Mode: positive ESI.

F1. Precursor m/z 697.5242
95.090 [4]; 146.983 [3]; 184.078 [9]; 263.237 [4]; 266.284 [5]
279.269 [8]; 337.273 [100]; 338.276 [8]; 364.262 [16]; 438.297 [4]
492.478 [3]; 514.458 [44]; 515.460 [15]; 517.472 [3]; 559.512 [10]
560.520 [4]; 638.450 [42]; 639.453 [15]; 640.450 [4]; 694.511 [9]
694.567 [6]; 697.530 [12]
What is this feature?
Composition C37H75N2NaO6P+; not identified further. Confidence 0.92. It comes off at 609 s.
Peak assignments: m/z 266.284 C18H36N+; m/z 560.520 C33H71NO3P+ (loss of C4H4NNaO3); m/z 638.450 C34H66NNaO6P+ (loss of C3H9N)

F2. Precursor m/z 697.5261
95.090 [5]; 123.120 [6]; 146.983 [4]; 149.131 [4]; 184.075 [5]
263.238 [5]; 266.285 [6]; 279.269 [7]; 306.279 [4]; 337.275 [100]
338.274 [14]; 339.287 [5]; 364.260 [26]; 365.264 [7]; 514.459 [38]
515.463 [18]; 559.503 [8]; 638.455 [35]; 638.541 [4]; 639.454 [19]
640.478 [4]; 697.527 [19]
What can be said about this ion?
Composition C37H75N2NaO6P+; not identified further. Confidence 0.92. It comes off at 607 s.
Peak assignments: m/z 146.983 C2H5NaO4P+; m/z 263.238 C18H31O+; m/z 266.285 C18H36N+; m/z 339.287 C19H40NaO3+; m/z 514.459 C32H61NNaO2+ (loss of C5H14NO4P); m/z 638.455 C34H66NNaO6P+ (loss of C3H9N); m/z 697.527 C37H75N2NaO6P+ precursor

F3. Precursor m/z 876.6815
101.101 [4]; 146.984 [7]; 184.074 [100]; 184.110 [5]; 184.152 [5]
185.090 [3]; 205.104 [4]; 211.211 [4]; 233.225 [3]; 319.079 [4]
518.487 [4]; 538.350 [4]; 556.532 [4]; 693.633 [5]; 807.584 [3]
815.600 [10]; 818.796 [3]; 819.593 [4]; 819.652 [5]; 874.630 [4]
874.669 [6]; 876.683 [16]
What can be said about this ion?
Best ion formula, uncertain: C50H96NNaO7P+. Confidence 0.56. It comes off at 633 s.
Peak assignments: m/z 146.984 C4H4O4P+; m/z 556.532 C34H70NO4+; m/z 876.683 C50H96NNaO7P+ precursor

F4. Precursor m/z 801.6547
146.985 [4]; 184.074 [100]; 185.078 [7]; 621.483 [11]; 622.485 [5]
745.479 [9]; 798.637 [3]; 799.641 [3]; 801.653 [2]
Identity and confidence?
Tentatively the lipid PC O-38:2 (C46H90NO7P, [M+H]+). The selected precursor is its M+1 isotope peak. Confidence 0.61. It comes off at 599 s.

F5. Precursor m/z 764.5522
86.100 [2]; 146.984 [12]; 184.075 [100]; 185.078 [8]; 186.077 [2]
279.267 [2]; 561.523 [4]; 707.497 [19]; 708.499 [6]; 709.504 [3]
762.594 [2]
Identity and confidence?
Best ion formula, uncertain: C42H80NNaO7P+. Confidence 0.64. It comes off at 617 s.
Peak assignments: m/z 146.984 C4H4O4P+; m/z 707.497 C39H73NaO7P+ (loss of C3H7N)

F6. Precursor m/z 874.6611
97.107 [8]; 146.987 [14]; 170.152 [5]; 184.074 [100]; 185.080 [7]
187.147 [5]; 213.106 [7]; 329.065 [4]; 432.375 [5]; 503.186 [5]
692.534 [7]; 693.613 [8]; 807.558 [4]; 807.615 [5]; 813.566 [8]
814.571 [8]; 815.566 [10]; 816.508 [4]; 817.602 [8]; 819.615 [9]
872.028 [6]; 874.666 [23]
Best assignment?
Tentatively the lipid PC O-44:7 (C52H92NO7P, [M+H]+). A better scan would help confirm this. Confidence 0.69. It comes off at 627 s.
Peak assignments: m/z 184.074 C5H15NO4P+; m/z 692.534 C41H75NO5P+ (loss of C11H18O2); m/z 874.666 C52H93NO7P+ precursor

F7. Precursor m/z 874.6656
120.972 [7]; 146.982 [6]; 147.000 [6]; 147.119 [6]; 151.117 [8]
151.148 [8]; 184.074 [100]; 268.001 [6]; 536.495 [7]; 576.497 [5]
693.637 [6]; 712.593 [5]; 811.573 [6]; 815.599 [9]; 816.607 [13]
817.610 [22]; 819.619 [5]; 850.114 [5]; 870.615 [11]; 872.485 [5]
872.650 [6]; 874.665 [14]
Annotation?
Likely formula C52H92NO7P ([M+H]+, ion C52H93NO7P+). Class: Glycerophospholipids. Confidence 0.75. It comes off at 631 s.
Peak assignments: m/z 151.148 C11H19+; m/z 184.074 C5H15NO4P+; m/z 268.001 C10H7NO6P+; m/z 815.599 C49H84O7P+ (loss of C3H9N); m/z 816.607 C49H85O7P+•; m/z 817.610 C49H86O7P+ (loss of C3H7N); m/z 874.665 C52H93NO7P+ precursor

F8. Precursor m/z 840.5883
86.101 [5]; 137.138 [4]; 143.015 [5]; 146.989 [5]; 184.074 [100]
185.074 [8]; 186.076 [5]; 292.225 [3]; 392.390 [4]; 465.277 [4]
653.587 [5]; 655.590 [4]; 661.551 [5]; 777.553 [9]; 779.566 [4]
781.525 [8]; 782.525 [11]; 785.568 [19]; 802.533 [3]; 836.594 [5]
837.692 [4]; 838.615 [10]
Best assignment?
Tentatively the lipid PC 42:8 (C50H84NO8P, [M+H-H2O]+). Confidence 0.58. It comes off at 631 s.
Peak assignments: m/z 184.074 C5H15NO4P+; m/z 653.587 C44H77O3+ (loss of C6H6NO4P); m/z 782.525 C47H75O7P+•

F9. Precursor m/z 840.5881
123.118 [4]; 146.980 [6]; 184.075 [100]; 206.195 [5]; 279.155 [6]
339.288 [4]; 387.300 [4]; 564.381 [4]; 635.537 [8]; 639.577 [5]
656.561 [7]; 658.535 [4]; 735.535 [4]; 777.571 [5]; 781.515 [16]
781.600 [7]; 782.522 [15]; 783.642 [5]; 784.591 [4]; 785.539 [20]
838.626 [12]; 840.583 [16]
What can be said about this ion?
Best ion formula, uncertain: C48H84NNaO7P+. This ion alone may not settle the call. Confidence 0.75. It comes off at 633 s.
Peak assignments: m/z 123.118 C9H15+; m/z 781.515 C45H75NaO7P+ (loss of C3H9N); m/z 782.522 C45H76NaO7P+•; m/z 785.539 C44H77NNaO7P+•; m/z 840.583 C48H84NNaO7P+ precursor

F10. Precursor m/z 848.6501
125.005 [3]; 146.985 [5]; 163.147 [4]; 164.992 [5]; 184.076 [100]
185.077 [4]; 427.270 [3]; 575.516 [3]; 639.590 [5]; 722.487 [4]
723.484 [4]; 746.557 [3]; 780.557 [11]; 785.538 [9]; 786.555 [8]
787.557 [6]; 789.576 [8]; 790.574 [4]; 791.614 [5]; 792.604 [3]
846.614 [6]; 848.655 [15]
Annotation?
Likely formula C50H90NO7P ([M+H]+, ion C50H91NO7P+). Confidence 0.75. It comes off at 637 s.
Peak assignments: m/z 146.985 C4H4O4P+; m/z 184.076 C12H10NO+; m/z 789.576 C47H82O7P+ (loss of C3H9N); m/z 848.655 C50H91NO7P+ precursor

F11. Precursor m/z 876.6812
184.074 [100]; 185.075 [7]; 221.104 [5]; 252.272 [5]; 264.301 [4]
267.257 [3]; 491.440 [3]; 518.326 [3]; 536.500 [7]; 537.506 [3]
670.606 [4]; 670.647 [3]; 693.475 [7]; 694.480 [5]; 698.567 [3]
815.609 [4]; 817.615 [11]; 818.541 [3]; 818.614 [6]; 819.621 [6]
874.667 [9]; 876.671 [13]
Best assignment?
Likely formula C52H94NO7P ([M+H]+, ion C52H95NO7P+). Confidence 0.82. It comes off at 636 s.
Peak assignments: m/z 184.074 C5H15NO4P+; m/z 694.480 C39H69NO7P+ (loss of C13H26); m/z 817.615 C49H86O7P+ (loss of C3H9N)

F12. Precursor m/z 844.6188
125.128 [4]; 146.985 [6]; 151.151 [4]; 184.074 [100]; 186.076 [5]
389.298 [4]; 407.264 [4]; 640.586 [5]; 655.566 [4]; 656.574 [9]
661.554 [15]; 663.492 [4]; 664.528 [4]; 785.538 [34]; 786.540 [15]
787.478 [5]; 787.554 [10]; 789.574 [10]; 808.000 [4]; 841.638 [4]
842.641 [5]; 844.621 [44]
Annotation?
Best ion formula, uncertain: C48H88NNaO7P+. Confidence 0.52. It comes off at 619 s.
Peak assignments: m/z 146.985 C4H4O4P+; m/z 789.574 C45H83NaO7P+ (loss of C3H5N); m/z 844.621 C48H88NNaO7P+ precursor

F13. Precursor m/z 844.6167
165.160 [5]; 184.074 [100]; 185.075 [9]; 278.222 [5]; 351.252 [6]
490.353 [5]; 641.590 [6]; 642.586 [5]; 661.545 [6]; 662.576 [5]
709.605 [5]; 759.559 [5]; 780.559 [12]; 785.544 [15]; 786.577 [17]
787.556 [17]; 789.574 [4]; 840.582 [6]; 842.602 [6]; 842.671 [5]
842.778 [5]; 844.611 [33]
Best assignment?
Tentatively the lipid PC O-42:8 (C50H86NO7P, [M+H]+). A better scan would help confirm this. Confidence 0.59. It comes off at 655 s.
Peak assignments: m/z 184.074 C5H15NO4P+; m/z 351.252 C21H35O4+; m/z 641.590 C43H77O3+; m/z 642.586 C42H76NO3+; m/z 785.544 C47H78O7P+ (loss of C3H9N); m/z 786.577 C47H81NO6P+ (loss of C3H6O); m/z 787.556 C46H78NO7P+•

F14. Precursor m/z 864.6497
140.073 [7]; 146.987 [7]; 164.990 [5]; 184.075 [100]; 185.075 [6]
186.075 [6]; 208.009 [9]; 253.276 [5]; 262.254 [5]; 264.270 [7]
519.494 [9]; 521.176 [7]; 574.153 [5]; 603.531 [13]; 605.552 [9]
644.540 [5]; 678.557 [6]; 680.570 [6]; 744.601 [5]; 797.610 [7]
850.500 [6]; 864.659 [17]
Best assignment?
Likely formula C50H90NO8P ([M+H]+, ion C50H91NO8P+). Class: Glycerophospholipids. A better scan would help confirm this. Confidence 0.77. It comes off at 606 s.
Peak assignments: m/z 184.075 C12H10NO+; m/z 262.254 C18H32N+; m/z 264.270 C18H34N+; m/z 605.552 C39H73O4+; m/z 644.540 C37H75NO5P+; m/z 797.610 C46H86O8P+ (loss of C4H5N); m/z 864.659 C50H91NO8P+ precursor

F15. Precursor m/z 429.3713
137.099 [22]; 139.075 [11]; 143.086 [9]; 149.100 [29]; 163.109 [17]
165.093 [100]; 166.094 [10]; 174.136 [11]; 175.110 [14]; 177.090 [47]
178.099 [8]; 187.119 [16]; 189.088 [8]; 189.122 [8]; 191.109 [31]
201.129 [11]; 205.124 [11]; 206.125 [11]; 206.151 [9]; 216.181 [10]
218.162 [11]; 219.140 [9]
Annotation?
Composition C29H49O2+; not identified further. Much of the strong signal is not assigned to this ion. It comes off at 649 s.

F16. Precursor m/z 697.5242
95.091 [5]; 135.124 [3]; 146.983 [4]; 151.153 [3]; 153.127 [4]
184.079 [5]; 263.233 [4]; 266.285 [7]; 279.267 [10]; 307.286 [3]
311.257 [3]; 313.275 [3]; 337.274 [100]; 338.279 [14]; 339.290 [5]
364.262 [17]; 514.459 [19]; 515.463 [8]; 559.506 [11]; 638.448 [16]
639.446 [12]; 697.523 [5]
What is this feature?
Best ion formula, uncertain: C37H75N2NaO6P+. Confidence 0.58. It comes off at 602 s.
Peak assignments: m/z 266.285 C18H36N+; m/z 279.267 C17H36NaO+; m/z 514.459 C32H61NNaO2+ (loss of C5H14NO4P); m/z 639.446 C33H65N2NaO6P+ (loss of C4H10); m/z 697.523 C37H75N2NaO6P+ precursor

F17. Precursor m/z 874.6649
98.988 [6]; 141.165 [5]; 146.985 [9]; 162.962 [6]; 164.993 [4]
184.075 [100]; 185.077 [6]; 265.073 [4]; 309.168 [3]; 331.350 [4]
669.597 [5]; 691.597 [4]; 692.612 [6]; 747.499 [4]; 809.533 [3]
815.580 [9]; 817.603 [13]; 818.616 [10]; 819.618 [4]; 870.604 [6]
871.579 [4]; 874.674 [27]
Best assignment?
Tentatively the lipid PC O-44:7 (C52H92NO7P, [M+H]+). A better scan would help confirm this. Confidence 0.69. It comes off at 612 s.
Peak assignments: m/z 141.165 C10H21+; m/z 146.985 C4H4O4P+; m/z 669.597 C41H82O4P+; m/z 817.603 C48H84NO7P+•; m/z 818.616 C49H87O7P+•; m/z 874.674 C52H93NO7P+ precursor

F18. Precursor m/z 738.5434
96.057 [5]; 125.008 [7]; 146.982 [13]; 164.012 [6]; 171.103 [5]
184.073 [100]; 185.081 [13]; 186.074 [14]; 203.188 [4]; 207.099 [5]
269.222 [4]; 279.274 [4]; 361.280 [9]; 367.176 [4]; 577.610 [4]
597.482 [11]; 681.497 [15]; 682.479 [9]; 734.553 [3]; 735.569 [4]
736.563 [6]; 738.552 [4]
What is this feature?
Likely formula C42H76NO7P ([M+H]+, ion C42H77NO7P+). Class: Glycerophospholipids. Confidence 0.81. It comes off at 654 s.
Peak assignments: m/z 164.012 C4H7NO4P+; m/z 171.103 C9H15O3+; m/z 184.073 C5H15NO4P+; m/z 185.081 C9H13O4+; m/z 682.479 C38H69NO7P+ (loss of C4H8); m/z 738.552 C42H77NO7P+ precursor

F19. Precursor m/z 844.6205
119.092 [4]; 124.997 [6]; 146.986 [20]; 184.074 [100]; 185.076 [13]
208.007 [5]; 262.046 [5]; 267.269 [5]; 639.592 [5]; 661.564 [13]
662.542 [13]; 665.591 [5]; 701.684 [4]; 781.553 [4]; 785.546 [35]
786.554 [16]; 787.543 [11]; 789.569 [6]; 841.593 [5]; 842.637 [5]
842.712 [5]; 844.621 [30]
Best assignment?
Probably PC O-42:8, C50H86NO7P, as [M+H]+. Confidence 0.75. It comes off at 623 s.
Peak assignments: m/z 146.986 C4H4O4P+; m/z 184.074 C5H15NO4P+; m/z 262.046 C9H13NO6P+; m/z 267.269 C18H35O+; m/z 781.553 C48H78O6P+ (loss of C2H9NO); m/z 785.546 C47H78O7P+ (loss of C3H9N); m/z 786.554 C47H79O7P+•; m/z 844.621 C50H87NO7P+ precursor

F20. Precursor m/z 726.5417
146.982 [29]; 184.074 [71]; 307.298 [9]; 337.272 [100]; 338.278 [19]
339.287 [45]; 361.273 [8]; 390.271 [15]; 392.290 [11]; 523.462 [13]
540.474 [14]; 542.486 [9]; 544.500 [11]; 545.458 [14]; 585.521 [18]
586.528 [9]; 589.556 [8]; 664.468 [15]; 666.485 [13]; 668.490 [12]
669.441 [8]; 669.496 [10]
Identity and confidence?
Best ion formula, uncertain: C41H77NO7P+. Confidence 0.78. It comes off at 626 s.
Peak assignments: m/z 184.074 C5H15NO4P+; m/z 307.298 C21H39O+; m/z 337.272 C21H37O3+; m/z 361.273 C23H37O3+; m/z 545.458 C35H61O4+ (loss of C6H16NO3P); m/z 589.556 C39H73O3+ (loss of C2H4NO4P); m/z 664.468 C38H67NO6P+ (loss of C3H10O); m/z 666.485 C38H69NO6P+ (loss of C3H8O)

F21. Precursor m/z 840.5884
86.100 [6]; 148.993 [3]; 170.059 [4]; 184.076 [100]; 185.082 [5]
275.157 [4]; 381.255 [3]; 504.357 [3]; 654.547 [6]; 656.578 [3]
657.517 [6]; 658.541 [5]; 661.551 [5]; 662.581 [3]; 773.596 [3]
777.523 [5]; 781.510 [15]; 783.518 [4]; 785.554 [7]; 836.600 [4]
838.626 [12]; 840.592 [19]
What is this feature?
Tentatively the lipid PC 42:8 (C50H84NO8P, [M+H-H2O]+). Confidence 0.58. It comes off at 636 s.
Peak assignments: m/z 170.059 C11H8NO+; m/z 184.076 C12H10NO+; m/z 777.523 C48H74O6P+ (loss of C2H9NO); m/z 785.554 C47H78O7P+ (loss of C3H5N); m/z 840.592 C50H83NO7P+ precursor

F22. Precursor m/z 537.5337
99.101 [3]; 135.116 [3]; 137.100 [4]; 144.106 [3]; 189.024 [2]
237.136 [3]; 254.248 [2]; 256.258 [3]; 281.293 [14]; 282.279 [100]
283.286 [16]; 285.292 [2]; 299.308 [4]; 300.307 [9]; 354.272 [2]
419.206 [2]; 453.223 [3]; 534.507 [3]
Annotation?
[M+H]+ of C34H68N2O2; a weak lead is N-[2-(hexadecanoylamino)ethyl]hexadecanamide, CCCCCCCCCCCCCCCC(=O)NCCNC(=O)CCCCCCCCCCCCCCC or something close to it. A better scan would help confirm this. Confidence 0.53. It comes off at 599 s.
Peak assignments: m/z 282.279 C18H36NO+; m/z 299.308 C18H39N2O+
Chance of each structure for C34H68N2O2 [M+H]+: N-[2-(hexadecanoylamino)ethyl]hexadecanamide, CCCCCCCCCCCCCCCC(=O)NCCNC(=O)CCCCCCCCCCCCCCC: 0.53; none of these: 0.47

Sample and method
Organism or sample type: Homo sapiens
Mass spectrometer: maXis
Study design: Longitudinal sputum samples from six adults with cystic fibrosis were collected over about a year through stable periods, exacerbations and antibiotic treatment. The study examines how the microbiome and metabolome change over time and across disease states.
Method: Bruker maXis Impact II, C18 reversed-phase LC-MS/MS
Clinical group: cystic fibrosis
Extract: ethyl acetate and methanol
Material: sputum
Study: Longitudinal CF Sputum Samples
